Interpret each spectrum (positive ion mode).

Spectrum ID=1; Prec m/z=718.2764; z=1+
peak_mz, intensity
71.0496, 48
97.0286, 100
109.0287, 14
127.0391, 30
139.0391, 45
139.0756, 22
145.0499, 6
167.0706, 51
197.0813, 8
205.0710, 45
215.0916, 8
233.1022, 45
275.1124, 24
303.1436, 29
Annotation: Tentative formulas, best first: C28H48NO20+, score 0.83. Assuming C28H48NO20+: fragment formulas: 303.1436 C14H23O7+, 275.1124 C12H19O7+, 233.1022 C10H17O6+, 215.0916 C10H15O5+, 205.0710 C8H13O6+, 197.0813 C10H13O4+, 167.0706 C9H11O3+, 145.0499 C6H9O4+, 139.0756 C8H11O2+, 139.0391 C7H7O3+, 127.0391 C6H7O3+, 109.0287 C6H5O2+, 97.0286 C5H5O2+, 71.0496 C4H7O+. It comes off at 2.5 min.

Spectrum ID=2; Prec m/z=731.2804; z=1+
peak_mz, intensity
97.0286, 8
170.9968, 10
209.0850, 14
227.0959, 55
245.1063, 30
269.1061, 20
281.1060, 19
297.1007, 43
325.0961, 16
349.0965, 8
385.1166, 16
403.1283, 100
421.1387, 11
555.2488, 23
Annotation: Precursor loses C6H8O6 to 555.2488. Tentative formulas, best first: C30H53O16P2+, score 0.15. It comes off at 2.7 min.

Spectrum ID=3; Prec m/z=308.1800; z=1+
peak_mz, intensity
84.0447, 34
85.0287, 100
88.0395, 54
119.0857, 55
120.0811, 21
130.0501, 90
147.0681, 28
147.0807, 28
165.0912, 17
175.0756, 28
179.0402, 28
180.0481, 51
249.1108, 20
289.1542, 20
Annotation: Low-mass fragments fit 130.0501 C5H8NO3+, 120.0811 C8H10N+, 119.0857 C9H11+, 88.0395 C3H6NO2+, 85.0287 C4H5O2+, 84.0447 C4H6NO+. Possible markers: 120.0811 (phenylalanine immonium), 84.0447 (glutamate or glutamine fragment). It comes off at 2.9 min.

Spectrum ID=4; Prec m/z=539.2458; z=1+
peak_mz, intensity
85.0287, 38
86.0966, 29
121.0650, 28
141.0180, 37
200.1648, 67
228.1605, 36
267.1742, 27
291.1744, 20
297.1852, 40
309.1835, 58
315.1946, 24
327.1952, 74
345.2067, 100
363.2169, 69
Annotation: Tentative formulas, best first: C22H39N2O13+, score 0.51. Top candidate: [M+H]+ of C22H38N2O13. Assuming C22H39N2O13+: main product ions: 363.2169 C21H31O5+, 345.2067 C21H29O4+, 327.1952 C21H27O3+, 315.1946 C20H27O3+, 309.1835 C21H25O2+, 297.1852 C20H25O2+, 291.1744 C21H23O+, 267.1742 C19H23O+, 228.1605 C12H22NO3+, 200.1648 C11H22NO2+, 141.0180 C6H5O4+, 121.0650 C8H9O+, 86.0966 C5H12N+, 85.0287 C4H5O2+. It comes off at 3.0 min.

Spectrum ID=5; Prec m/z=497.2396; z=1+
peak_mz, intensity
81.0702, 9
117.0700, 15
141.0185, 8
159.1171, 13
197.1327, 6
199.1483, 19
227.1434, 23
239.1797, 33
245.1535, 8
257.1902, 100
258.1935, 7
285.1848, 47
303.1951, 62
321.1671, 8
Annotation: Likely formula C25H36O10 ([M+H]+, ion C25H37O10+). It comes off at 3.0 min.
Assigned peaks: 303.1951 = C19H27O3+; 285.1848 = C19H25O2+; 257.1902 = C18H25O+; 245.1535 = C16H21O2+; 239.1797 = C18H23+; 227.1434 = C16H19O+; 199.1483 = C15H19+; 197.1327 = C15H17+; 159.1171 = C12H15+; 141.0185 = C6H5O4+; 117.0700 = C9H9+; 81.0702 = C6H9+

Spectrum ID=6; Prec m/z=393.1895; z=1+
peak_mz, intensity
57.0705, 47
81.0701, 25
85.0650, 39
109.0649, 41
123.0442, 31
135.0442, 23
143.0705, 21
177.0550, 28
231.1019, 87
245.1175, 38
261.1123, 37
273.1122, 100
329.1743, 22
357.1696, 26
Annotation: Precursor loses 2 H2O to 357.1696, CH2O2 + H2O to 329.1743. Low-mass fragments fit 81.0701 C6H9+, 57.0705 C4H9+. Tentative formulas, best first: C21H29O7+, score 0.21. It comes off at 3.1 min.

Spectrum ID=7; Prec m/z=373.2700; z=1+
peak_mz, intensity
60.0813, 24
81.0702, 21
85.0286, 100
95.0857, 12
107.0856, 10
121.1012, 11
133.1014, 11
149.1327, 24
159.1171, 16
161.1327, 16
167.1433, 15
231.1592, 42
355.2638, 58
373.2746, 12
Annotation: Likely formula C19H36N2O5 ([M+H]+, ion C19H37N2O5+). It comes off at 3.3 min.
Assigned peaks: 373.2746 = precursor; 231.1592 = C12H23O4+; 167.1433 = C11H19O+; 161.1327 = C12H17+; 159.1171 = C12H15+; 149.1327 = C11H17+; 133.1014 = C10H13+; 121.1012 = C9H13+; 107.0856 = C8H11+; 95.0857 = C7H11+; 85.0286 = C4H5O2+; 81.0702 = C6H9+; 60.0813 = C3H10N+
Structure candidates for C19H36N2O5 [M+H]+, most likely first: 12% C[N+](C)(C)CC(CC(=O)[O-])OC(=O)CCCCCCCCCCC(N)=O (in silico); 88% none of these

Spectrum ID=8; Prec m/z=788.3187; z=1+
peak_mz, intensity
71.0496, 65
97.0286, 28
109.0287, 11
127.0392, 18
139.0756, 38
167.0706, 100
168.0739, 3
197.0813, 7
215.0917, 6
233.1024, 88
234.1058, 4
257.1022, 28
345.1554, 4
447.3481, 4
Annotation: Tentative composition C32H54NO21+. It comes off at 3.6 min.
Assigned peaks: 345.1554 = C16H25O8+; 257.1022 = C12H17O6+; 233.1024 = C10H17O6+; 215.0917 = C10H15O5+; 197.0813 = C10H13O4+; 167.0706 = C9H11O3+; 139.0756 = C8H11O2+; 127.0392 = C6H7O3+; 109.0287 = C6H5O2+; 97.0286 = C5H5O2+; 71.0496 = C4H7O+

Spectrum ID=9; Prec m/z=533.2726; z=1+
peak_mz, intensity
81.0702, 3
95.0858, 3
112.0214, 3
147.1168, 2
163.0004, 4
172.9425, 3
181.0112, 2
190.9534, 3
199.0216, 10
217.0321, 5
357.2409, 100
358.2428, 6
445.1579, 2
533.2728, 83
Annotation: Likely formula C27H42O9 ([M+Na]+, ion C27H42NaO9+). It comes off at 3.7 min.
Assigned peaks: 533.2728 = precursor; 357.2409 = C21H34NaO3+; 217.0321 = C6H10NaO7+; 199.0216 = C6H8NaO6+; 163.0004 = C6H4NaO4+
Structure candidates for C27H42O9 [M+Na]+, most likely first: 8% 17alpha-hydroxypregnanolone glucuronide, CC(=O)C1(O)CCC2C3CCC4CC(OC5OC(C(=O)O)C(O)C(O)C5O)CCC4(C)C3CCC21C; 6% CC12CCC(O)CC1CCC1C2CCC2(C)C(C(=O)COC3OC(C(=O)O)C(O)C(O)C3O)CCC12; 86% none of these

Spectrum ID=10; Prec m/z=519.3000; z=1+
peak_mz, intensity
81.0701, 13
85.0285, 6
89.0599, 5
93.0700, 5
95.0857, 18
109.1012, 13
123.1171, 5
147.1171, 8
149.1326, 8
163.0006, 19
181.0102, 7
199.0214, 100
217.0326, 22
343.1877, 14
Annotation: Low-mass fragments fit 149.1326 C11H17+, 147.1171 C11H15+, 123.1171 C9H15+, 109.1012 C8H13+, 95.0857 C7H11+, 93.0700 C7H9+, 89.0599 C4H9O2+, 85.0285 C4H5O2+, 81.0701 C6H9+. It comes off at 4.2 min.

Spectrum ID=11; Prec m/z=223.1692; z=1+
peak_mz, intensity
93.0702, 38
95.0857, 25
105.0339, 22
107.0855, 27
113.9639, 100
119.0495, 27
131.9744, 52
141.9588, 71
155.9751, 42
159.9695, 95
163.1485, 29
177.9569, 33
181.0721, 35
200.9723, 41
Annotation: Tentative composition C14H23O2+. Some main peaks are unassigned, so the spectrum may be mixed. It comes off at 4.7 min.

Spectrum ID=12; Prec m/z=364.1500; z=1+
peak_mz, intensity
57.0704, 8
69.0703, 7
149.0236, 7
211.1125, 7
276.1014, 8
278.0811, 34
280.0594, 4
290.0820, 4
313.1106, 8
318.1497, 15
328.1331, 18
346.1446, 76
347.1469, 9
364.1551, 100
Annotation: Low-mass fragments fit 69.0703 C5H9+, 57.0704 C4H9+. It comes off at 5.0 min.

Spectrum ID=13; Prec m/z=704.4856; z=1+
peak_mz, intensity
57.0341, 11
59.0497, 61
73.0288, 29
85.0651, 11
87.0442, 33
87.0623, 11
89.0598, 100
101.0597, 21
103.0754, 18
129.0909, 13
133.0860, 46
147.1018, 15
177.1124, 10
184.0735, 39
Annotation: Low-mass fragments fit 89.0598 C4H9O2+, 87.0442 C4H7O2+, 85.0651 C5H9O+, 73.0288 C3H5O2+, 59.0497 C3H7O+, 57.0341 C3H5O+. Possible markers: 89.0598 (polyethylene glycol unit). Tentative formulas, best first: C37H71NO9P+, score 0.40. It comes off at 5.2 min.

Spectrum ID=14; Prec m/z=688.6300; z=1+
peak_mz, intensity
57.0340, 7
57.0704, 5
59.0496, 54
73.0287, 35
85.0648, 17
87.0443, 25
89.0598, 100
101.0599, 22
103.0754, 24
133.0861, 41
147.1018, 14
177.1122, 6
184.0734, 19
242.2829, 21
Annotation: Low-mass fragments fit 89.0598 C4H9O2+, 87.0443 C4H7O2+, 73.0287 C3H5O2+, 59.0496 C3H7O+, 57.0704 C4H9+, 57.0340 C3H5O+. Possible markers: 89.0598 (polyethylene glycol unit). It comes off at 5.3 min.

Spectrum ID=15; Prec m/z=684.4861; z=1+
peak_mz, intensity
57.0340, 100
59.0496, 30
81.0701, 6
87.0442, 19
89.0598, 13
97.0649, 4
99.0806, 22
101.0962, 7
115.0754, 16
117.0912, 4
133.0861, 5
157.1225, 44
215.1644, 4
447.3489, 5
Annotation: Tentative composition C34H70NO12+. It comes off at 5.5 min.
Assigned peaks: 157.1225 = C9H17O2+; 133.0861 = C6H13O3+; 117.0912 = C6H13O2+; 115.0754 = C6H11O2+; 101.0962 = C6H13O+; 99.0806 = C6H11O+; 89.0598 = C4H9O2+; 87.0442 = C4H7O2+; 81.0701 = C6H9+; 59.0496 = C3H7O+; 57.0340 = C3H5O+

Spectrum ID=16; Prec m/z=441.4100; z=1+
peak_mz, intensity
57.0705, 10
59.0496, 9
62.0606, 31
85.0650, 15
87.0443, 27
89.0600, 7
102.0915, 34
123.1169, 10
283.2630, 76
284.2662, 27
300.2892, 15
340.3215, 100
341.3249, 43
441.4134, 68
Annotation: Low-mass fragments fit 123.1169 C9H15+, 89.0600 C4H9O2+, 87.0443 C4H7O2+, 62.0606 C2H8NO+, 59.0496 C3H7O+, 57.0705 C4H9+. It comes off at 5.6 min.

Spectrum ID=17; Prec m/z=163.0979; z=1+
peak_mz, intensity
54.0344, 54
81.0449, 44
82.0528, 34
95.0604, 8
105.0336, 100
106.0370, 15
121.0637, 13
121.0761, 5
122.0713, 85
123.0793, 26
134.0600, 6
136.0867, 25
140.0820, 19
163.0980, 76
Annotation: The ion is C8H11N4+. It comes off at 5.9 min.
Assigned peaks: 163.0980 = precursor; 136.0867 = C7H10N3+ (HCN lost); 123.0793 = C6H9N3+•; 122.0713 = C6H8N3+ (C2H3N lost); 121.0761 = C7H9N2+ (CH2N2 lost); 121.0637 = C6H7N3+•; 95.0604 = C5H7N2+ (C3H4N2 lost); 81.0449 = C4H5N2+ (C4H6N2 lost); 54.0344 = C3H4N+

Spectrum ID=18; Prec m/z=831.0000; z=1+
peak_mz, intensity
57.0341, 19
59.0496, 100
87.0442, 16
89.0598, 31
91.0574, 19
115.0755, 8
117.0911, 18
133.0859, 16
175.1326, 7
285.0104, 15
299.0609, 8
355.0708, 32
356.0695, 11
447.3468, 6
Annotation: Low-mass fragments fit 89.0598 C4H9O2+, 87.0442 C4H7O2+, 59.0496 C3H7O+, 57.0341 C3H5O+. Possible markers: 89.0598 (polyethylene glycol unit). It comes off at 6.4 min.

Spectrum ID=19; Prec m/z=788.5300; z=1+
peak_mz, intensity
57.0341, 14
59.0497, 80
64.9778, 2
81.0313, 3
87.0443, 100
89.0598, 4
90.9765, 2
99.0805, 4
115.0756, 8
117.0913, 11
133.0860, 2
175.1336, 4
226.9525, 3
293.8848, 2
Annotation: Low-mass fragments fit 115.0756 C6H11O2+, 87.0443 C4H7O2+, 59.0497 C3H7O+, 57.0341 C3H5O+. It comes off at 7.3 min.

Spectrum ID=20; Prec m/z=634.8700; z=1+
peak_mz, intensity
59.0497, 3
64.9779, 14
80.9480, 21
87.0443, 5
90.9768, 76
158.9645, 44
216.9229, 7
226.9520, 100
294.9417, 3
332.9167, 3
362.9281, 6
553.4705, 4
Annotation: Reads as inorganic or metal-containing ion. It comes off at 7.7 min.

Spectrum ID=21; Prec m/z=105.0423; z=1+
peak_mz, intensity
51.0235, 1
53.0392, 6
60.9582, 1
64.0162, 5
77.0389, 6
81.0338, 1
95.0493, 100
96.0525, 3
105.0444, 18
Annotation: Low-mass fragments fit 53.0392 C4H5+. It comes off at 7.7 min.

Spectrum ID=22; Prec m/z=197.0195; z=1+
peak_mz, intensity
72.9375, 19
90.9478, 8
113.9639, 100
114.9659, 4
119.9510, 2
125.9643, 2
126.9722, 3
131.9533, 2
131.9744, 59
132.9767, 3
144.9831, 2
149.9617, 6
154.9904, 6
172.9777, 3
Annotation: Reads as inorganic or metal-containing ion. It comes off at 7.9 min.

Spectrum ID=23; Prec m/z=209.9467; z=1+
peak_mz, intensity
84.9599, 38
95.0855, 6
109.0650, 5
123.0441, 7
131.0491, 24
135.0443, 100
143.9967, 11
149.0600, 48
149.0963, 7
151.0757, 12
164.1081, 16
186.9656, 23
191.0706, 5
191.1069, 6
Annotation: Unknown. It comes off at 8.1 min.

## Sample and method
Organism or sample type: Homo sapiens
MS platform: Q Exactive
Material: urine
Method: C18 positive ESI, Q Exactive
Clinical group: healthy
Extract: methanol
Study: Amerindians UrbanizationGradient
Repository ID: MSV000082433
